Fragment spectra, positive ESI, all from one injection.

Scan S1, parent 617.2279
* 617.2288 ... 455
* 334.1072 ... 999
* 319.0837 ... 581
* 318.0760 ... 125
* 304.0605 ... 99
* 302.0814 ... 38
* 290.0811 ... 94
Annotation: Ranked ion formulas (unconfirmed): C37H33N2O7+ (100% of fragment height). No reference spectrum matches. Energy setting: 27.5.

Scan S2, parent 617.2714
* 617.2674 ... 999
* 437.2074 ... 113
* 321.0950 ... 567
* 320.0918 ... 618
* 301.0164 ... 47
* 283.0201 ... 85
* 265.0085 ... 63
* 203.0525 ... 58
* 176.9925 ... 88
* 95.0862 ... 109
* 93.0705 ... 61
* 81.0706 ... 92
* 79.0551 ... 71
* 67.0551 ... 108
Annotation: Neutral losses: C6H12O6 to 437.2074. Small ions: 95.0862 C7H11+, 93.0705 C7H9+, 81.0706 C6H9+. Formula: undetermined. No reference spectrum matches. Energy setting: 27.5.

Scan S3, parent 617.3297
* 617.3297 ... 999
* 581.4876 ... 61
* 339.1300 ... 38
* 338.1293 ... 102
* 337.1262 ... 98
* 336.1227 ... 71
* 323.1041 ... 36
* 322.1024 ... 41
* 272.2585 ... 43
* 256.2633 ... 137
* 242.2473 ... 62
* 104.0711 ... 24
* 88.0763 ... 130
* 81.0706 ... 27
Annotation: Small ions: 104.0711 C4H10NO2+, 88.0763 C4H10NO+, 81.0706 C6H9+. Formula: undetermined. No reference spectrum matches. Energy setting: 27.5.

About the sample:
Species named by the depositors: Coptis chinensis
Acquired on: Q Exactive
Data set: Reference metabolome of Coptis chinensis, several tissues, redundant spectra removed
